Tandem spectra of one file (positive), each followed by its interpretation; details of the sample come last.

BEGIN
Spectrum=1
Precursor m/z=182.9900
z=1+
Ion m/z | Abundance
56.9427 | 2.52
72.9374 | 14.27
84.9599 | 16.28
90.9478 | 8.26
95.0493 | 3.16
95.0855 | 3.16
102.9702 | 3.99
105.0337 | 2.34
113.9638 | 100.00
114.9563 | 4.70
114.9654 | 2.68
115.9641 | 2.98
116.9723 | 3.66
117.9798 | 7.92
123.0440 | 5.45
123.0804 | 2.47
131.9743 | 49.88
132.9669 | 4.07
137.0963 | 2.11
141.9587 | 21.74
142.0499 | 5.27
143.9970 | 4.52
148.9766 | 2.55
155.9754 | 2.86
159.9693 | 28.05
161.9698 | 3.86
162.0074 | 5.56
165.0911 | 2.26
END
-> Reads as inorganic or metal-containing ion. Confidence 0.80. Eluted at 0.2 min.

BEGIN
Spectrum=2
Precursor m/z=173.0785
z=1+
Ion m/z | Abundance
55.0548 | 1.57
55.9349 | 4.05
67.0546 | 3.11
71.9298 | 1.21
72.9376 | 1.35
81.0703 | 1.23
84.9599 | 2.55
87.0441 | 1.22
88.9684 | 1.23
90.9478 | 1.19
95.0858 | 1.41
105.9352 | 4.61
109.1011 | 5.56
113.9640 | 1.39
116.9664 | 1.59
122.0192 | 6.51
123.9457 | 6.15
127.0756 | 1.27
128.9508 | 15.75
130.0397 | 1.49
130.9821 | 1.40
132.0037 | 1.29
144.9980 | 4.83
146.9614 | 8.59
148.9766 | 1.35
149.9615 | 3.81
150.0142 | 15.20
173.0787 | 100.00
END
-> Reads as inorganic or metal-containing ion. This scan alone may not settle the call. Confidence 0.77. Eluted at 0.3 min.

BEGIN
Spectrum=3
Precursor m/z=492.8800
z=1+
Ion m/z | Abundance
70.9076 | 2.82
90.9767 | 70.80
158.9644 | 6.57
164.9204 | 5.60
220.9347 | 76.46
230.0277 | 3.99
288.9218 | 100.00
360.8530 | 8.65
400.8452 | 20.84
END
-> Reads as inorganic or metal-containing ion. Confidence 0.80. Eluted at 0.4 min.

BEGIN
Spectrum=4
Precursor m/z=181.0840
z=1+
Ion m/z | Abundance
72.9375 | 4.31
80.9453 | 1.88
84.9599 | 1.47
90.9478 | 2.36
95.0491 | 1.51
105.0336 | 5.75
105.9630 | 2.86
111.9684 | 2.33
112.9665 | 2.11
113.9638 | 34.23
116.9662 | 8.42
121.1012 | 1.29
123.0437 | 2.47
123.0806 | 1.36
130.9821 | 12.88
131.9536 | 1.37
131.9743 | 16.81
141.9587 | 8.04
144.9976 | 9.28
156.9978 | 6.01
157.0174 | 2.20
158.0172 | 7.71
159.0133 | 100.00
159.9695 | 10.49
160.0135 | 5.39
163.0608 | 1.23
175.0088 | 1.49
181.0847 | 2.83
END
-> Best ion formula, uncertain: C10H13O3+. The call may need more than this one scan. Much of the strong signal is not assigned to this ion. Eluted at 0.4 min.

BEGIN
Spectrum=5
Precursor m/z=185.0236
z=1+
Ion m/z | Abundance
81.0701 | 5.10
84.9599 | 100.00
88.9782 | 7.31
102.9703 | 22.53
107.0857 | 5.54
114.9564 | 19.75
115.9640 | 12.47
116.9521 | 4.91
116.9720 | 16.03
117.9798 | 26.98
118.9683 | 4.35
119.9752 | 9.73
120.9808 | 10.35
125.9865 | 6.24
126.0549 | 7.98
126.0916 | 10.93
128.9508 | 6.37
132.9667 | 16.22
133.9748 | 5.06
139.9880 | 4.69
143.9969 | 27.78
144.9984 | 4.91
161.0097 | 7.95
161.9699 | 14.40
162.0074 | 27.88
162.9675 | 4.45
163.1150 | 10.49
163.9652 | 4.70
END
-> Reads as inorganic or metal-containing ion. Confidence 0.80. Eluted at 0.4 min.

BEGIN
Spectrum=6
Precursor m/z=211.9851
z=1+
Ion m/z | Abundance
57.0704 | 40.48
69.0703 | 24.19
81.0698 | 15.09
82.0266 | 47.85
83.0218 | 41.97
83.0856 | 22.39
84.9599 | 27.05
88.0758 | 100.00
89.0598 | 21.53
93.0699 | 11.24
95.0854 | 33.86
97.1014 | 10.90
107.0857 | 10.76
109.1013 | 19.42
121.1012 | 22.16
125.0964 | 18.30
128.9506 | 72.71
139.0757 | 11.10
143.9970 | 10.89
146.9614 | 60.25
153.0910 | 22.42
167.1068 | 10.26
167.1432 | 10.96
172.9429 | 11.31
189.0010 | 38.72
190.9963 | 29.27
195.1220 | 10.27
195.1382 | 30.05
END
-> Formula: undetermined. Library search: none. Eluted at 0.4 min.

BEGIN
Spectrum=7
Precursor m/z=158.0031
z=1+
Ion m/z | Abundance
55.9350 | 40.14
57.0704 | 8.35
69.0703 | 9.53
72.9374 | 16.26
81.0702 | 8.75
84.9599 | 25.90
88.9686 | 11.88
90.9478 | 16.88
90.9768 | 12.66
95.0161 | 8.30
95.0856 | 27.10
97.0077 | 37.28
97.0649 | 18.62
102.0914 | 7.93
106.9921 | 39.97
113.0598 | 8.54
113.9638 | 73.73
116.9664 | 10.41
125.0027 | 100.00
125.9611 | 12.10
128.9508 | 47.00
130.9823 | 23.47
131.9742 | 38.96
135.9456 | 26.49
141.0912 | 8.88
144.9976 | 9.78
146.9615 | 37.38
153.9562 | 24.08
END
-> Reads as inorganic or metal-containing ion. Confidence 0.80. Eluted at 0.5 min.

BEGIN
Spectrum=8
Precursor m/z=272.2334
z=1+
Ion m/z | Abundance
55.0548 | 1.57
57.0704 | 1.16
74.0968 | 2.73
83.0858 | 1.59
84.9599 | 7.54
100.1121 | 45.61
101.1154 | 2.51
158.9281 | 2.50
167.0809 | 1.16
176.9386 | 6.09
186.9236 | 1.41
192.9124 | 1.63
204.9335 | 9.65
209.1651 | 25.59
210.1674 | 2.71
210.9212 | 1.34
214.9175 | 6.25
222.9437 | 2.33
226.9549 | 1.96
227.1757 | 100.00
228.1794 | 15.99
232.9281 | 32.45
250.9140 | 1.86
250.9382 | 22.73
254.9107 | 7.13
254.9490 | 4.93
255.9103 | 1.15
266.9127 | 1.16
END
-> Neutral losses: C2H7N to 227.1757. Low-mass fragments fit 100.1121 C6H14N+. Formula: undetermined. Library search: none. Eluted at 0.6 min.

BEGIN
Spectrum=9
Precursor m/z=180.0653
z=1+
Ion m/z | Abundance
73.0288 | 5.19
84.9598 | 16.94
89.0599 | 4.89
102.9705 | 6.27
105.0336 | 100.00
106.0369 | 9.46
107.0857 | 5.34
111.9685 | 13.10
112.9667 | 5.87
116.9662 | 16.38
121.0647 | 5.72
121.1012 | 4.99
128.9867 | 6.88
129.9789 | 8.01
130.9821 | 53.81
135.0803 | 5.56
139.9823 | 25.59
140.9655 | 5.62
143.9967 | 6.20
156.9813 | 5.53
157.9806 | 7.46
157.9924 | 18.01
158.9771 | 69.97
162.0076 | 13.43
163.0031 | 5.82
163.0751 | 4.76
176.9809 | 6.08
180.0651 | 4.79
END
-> Best ion formula, uncertain: C9H10NO3+. Much of the strong signal is not assigned to this ion. Eluted at 0.8 min.

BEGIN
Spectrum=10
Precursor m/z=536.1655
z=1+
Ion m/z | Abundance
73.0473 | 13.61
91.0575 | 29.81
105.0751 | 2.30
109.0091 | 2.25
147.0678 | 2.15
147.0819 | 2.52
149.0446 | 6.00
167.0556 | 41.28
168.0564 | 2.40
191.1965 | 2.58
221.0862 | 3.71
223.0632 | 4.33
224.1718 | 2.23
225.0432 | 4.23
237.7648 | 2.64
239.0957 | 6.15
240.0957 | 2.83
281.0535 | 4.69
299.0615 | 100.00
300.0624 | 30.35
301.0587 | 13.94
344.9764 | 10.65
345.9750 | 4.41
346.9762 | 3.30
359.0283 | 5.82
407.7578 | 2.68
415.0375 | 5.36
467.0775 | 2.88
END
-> Reads as siloxane background ion. Confidence 0.95. Eluted at 0.8 min.

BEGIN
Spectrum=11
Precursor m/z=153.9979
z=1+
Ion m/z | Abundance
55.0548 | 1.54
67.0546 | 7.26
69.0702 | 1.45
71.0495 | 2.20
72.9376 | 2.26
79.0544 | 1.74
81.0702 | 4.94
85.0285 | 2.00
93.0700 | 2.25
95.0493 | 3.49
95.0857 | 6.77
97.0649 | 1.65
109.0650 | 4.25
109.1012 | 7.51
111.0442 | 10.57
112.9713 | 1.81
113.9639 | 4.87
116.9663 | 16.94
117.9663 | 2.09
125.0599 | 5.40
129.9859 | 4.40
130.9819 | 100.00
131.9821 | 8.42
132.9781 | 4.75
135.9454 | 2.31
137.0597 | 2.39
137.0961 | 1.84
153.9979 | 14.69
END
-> Reads as inorganic or metal-containing ion. This scan alone may not settle the call. Confidence 0.78. Eluted at 0.9 min.

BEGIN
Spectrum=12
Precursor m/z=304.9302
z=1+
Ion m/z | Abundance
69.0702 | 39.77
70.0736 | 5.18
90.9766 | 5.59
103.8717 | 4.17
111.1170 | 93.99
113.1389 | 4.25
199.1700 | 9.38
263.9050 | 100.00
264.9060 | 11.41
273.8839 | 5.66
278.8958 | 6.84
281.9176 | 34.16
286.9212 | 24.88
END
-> Neutral losses: H2O to 286.9212. Low-mass fragments fit 69.0702 C5H9+. Formula: undetermined. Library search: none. Eluted at 1.0 min.

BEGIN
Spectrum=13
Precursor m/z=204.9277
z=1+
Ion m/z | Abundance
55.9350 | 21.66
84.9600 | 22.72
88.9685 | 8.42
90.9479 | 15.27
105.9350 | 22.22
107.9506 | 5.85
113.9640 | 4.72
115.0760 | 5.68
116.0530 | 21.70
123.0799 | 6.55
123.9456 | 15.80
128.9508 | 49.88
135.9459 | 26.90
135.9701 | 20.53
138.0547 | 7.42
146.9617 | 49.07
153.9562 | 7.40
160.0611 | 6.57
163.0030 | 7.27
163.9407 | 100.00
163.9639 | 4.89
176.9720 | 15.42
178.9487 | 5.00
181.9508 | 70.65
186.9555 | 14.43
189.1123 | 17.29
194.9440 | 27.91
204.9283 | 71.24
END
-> Reads as inorganic or metal-containing ion. Confidence 0.80. Eluted at 1.1 min.

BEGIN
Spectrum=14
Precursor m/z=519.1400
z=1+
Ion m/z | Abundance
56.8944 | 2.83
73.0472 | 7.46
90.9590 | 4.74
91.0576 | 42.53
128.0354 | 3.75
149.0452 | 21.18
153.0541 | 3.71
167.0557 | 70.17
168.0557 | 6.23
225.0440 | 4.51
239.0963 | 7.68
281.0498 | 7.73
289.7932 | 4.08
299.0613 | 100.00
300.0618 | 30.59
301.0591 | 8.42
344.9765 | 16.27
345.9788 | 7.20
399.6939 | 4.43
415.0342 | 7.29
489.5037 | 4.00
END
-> Reads as siloxane background ion. Confidence 0.95. Eluted at 1.1 min.

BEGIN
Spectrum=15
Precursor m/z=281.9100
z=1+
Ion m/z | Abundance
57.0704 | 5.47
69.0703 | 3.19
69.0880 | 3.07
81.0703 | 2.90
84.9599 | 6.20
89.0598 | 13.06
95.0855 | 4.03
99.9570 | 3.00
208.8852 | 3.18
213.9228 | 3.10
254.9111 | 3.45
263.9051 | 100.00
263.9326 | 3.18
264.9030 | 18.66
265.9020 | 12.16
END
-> Low-mass fragments fit 57.0704 C4H9+. Formula: undetermined. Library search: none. Eluted at 1.1 min.

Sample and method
Instrument: Q Exactive
Study design: Data set from a Q Exactive LC-MS/MS study of a cyclic peptide natural product, 94NPD2, which is similar to veraguamides. The runs include the sample, related fraction, blanks and a standard mix; no comparison between biological conditions is designed.
Method: Q Exactive, Vanquish, DDA, positive mode
Run type: blank
Project: cyclic peptide 94NPD2 - positive mode
